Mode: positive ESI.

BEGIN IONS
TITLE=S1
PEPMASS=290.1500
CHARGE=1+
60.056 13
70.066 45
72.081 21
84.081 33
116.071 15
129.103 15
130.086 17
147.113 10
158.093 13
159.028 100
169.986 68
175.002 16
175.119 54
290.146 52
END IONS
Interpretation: By mass alone: 158.093 C6H12N3O2+, 130.086 C6H12NO2+, 129.103 C6H13N2O+, 116.071 C5H10NO2+, 84.081 C5H10N+, 72.081 C4H10N+, 70.066 C4H8N+. tR 15 s.

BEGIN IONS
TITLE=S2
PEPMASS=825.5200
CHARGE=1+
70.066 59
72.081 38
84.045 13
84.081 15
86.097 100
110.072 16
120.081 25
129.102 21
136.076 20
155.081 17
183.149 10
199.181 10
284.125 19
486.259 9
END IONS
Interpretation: By mass alone: 136.076 C8H10NO+, 129.102 C6H13N2O+, 120.081 C8H10N+, 110.072 C5H8N3+, 86.097 C5H12N+, 84.081 C5H10N+, 84.045 C4H6NO+, 72.081 C4H10N+, 70.066 C4H8N+. tR 216 s.

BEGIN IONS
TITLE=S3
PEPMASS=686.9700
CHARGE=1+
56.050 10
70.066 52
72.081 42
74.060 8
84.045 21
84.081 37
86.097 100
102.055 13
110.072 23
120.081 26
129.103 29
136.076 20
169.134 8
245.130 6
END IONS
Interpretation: By mass alone: 169.134 C9H17N2O+, 136.076 C8H10NO+, 129.103 C6H13N2O+, 120.081 C8H10N+, 110.072 C5H8N3+, 102.055 C4H8NO2+, 86.097 C5H12N+, 84.081 C5H10N+, 84.045 C4H6NO+, 74.060 C3H8NO+, 72.081 C4H10N+, 70.066 C4H8N+, 56.050 C3H6N+. tR 257 s.

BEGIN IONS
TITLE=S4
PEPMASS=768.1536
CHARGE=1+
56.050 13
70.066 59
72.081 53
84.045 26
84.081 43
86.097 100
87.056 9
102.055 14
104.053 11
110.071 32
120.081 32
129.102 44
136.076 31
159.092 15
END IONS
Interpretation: By mass alone: 159.092 C10H11N2+, 136.076 C8H10NO+, 129.102 C6H13N2O+, 120.081 C8H10N+, 110.071 C5H8N3+, 102.055 C4H8NO2+, 87.056 C3H7N2O+, 86.097 C5H12N+, 84.081 C5H10N+, 84.045 C4H6NO+, 72.081 C4H10N+, 70.066 C4H8N+, 56.050 C3H6N+. tR 261 s.

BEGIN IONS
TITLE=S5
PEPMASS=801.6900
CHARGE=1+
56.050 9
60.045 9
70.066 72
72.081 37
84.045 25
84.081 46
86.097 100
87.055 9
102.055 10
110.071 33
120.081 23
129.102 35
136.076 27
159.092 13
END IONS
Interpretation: By mass alone: 159.092 C10H11N2+, 136.076 C8H10NO+, 129.102 C6H13N2O+, 120.081 C8H10N+, 110.071 C5H8N3+, 102.055 C4H8NO2+, 87.055 C3H7N2O+, 86.097 C5H12N+, 84.081 C5H10N+, 84.045 C4H6NO+, 72.081 C4H10N+, 70.066 C4H8N+, 60.045 C2H6NO+, 56.050 C3H6N+. tR 264 s.

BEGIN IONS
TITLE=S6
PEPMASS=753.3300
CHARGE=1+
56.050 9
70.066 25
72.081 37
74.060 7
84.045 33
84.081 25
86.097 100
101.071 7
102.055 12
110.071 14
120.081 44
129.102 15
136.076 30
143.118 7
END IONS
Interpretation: By mass alone: 143.118 C7H15N2O+, 136.076 C8H10NO+, 129.102 C6H13N2O+, 120.081 C8H10N+, 110.071 C5H8N3+, 102.055 C4H8NO2+, 101.071 C4H9N2O+, 86.097 C5H12N+, 84.081 C5H10N+, 84.045 C4H6NO+, 74.060 C3H8NO+, 72.081 C4H10N+, 70.066 C4H8N+, 56.050 C3H6N+. tR 304 s.

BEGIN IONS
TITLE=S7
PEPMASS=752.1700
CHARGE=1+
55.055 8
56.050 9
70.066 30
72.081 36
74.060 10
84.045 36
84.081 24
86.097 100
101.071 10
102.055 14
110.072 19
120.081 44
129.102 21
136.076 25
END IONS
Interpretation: By mass alone: 136.076 C8H10NO+, 129.102 C6H13N2O+, 120.081 C8H10N+, 110.072 C5H8N3+, 102.055 C4H8NO2+, 101.071 C4H9N2O+, 86.097 C5H12N+, 84.081 C5H10N+, 84.045 C4H6NO+, 74.060 C3H8NO+, 72.081 C4H10N+, 70.066 C4H8N+, 56.050 C3H6N+, 55.055 C4H7+. tR 315 s.

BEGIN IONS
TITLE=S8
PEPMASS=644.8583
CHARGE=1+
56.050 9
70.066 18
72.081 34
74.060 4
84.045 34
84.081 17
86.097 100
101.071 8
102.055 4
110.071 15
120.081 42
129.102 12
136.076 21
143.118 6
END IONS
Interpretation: By mass alone: 143.118 C7H15N2O+, 136.076 C8H10NO+, 129.102 C6H13N2O+, 120.081 C8H10N+, 110.071 C5H8N3+, 101.071 C4H9N2O+, 86.097 C5H12N+, 84.081 C5H10N+, 84.045 C4H6NO+, 72.081 C4H10N+, 70.066 C4H8N+, 56.050 C3H6N+. tR 316 s.

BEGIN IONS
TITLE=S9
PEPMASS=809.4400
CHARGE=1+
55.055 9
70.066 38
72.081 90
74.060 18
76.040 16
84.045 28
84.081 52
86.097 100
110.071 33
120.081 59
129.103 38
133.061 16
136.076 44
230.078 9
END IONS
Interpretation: By mass alone: 136.076 C8H10NO+, 129.103 C6H13N2O+, 120.081 C8H10N+, 110.071 C5H8N3+, 86.097 C5H12N+, 84.081 C5H10N+, 84.045 C4H6NO+, 76.040 C2H6NO2+, 74.060 C3H8NO+, 72.081 C4H10N+, 70.066 C4H8N+, 55.055 C4H7+. tR 357 s.

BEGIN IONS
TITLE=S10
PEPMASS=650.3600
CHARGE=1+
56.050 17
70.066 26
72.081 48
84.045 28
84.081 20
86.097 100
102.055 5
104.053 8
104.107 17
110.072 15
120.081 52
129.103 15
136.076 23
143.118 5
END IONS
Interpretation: By mass alone: 136.076 C8H10NO+, 129.103 C6H13N2O+, 120.081 C8H10N+, 110.072 C5H8N3+, 104.107 C5H14NO+, 102.055 C4H8NO2+, 86.097 C5H12N+, 84.081 C5H10N+, 84.045 C4H6NO+, 72.081 C4H10N+, 70.066 C4H8N+, 56.050 C3H6N+. tR 364 s.

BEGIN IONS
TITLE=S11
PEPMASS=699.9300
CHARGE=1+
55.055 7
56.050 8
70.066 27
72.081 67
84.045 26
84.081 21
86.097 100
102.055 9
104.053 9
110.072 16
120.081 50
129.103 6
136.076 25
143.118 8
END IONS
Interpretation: By mass alone: 143.118 C7H15N2O+, 136.076 C8H10NO+, 129.103 C6H13N2O+, 120.081 C8H10N+, 110.072 C5H8N3+, 102.055 C4H8NO2+, 86.097 C5H12N+, 84.081 C5H10N+, 84.045 C4H6NO+, 72.081 C4H10N+, 70.066 C4H8N+, 56.050 C3H6N+, 55.055 C4H7+. tR 369 s.

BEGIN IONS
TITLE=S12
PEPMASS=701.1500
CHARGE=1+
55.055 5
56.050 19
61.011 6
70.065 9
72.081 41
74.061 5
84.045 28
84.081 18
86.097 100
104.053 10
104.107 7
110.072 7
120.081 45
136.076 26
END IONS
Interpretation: By mass alone: 136.076 C8H10NO+, 120.081 C8H10N+, 110.072 C5H8N3+, 104.107 C5H14NO+, 86.097 C5H12N+, 84.081 C5H10N+, 84.045 C4H6NO+, 74.061 C3H8NO+, 72.081 C4H10N+, 70.065 C4H8N+, 56.050 C3H6N+, 55.055 C4H7+. tR 383 s.

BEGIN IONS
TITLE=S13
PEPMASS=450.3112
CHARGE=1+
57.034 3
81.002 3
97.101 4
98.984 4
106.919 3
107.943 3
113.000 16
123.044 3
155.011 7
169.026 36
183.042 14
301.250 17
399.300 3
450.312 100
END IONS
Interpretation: By mass alone: 123.044 C7H7O2+, 97.101 C7H13+, 57.034 C3H5O+. tR 477 s.

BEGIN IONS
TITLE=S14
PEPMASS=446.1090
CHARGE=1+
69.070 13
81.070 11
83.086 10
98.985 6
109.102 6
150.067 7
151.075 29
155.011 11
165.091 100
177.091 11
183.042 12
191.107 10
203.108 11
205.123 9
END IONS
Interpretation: By mass alone: 109.102 C8H13+, 83.086 C6H11+, 81.070 C6H9+, 69.070 C5H9+. Ranked ion formulas (unconfirmed): C13H26N3O10P2+ (89% of fragment height). tR 502 s.

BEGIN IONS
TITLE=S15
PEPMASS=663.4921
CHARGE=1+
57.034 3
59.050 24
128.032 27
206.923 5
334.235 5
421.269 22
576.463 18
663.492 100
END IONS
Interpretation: [M+Na]+ of C36H68N2O7; a weak lead is Topostin D (D640), CCCCCCCCCCCCCC(CC(=O)NCC(=O)NC(CO)C(=O)O)OC(=O)CCCCCCCCCCCC(C)C or something close to it. Class: Carboxylic acids and derivatives. tR 586 s.
Annotated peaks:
- 57.034 C3H5O+
- 59.050 C3H7O+
- 128.032 C3H7NNaO3+
- 334.235 C18H33NNaO3+
- 421.269 C21H38N2NaO5+
- 576.463 C35H62NO5+ loss of CH6NNaO2
- 663.492 C36H68N2NaO7+ (precursor)
Chance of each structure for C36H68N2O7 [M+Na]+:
- CC(C)CCCCCCCCCCCC(=O)OC(CCCCCCCCCCC(C)C)CC(=O)NCC(=O)NC(CO)C(=O)O, p=30%
- Topostin D (D640), CCCCCCCCCCCCCC(CC(=O)NCC(=O)NC(CO)C(=O)O)OC(=O)CCCCCCCCCCCC(C)C, p=10%
- NAGlySer 15:0/16:0, CCCCCCCCCCCCCCC(=O)OC(CCCCCCCC)CCCCCCC(=O)NCC(=O)NC(CO)C(=O)O, p=8%
- none of these, p=52%

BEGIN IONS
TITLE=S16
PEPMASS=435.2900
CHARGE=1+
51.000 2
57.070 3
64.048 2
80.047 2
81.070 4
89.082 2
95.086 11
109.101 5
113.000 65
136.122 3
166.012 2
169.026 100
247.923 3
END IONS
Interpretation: By mass alone: 109.101 C8H13+, 95.086 C7H11+. tR 709 s.

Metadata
Source: Mus musculus
MS platform: Q Exactive
Method: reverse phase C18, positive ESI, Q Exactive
Extract: methanol-water (1:1)
Material: caecum
Dataset: ABX 3D Mouse Plates 1-16
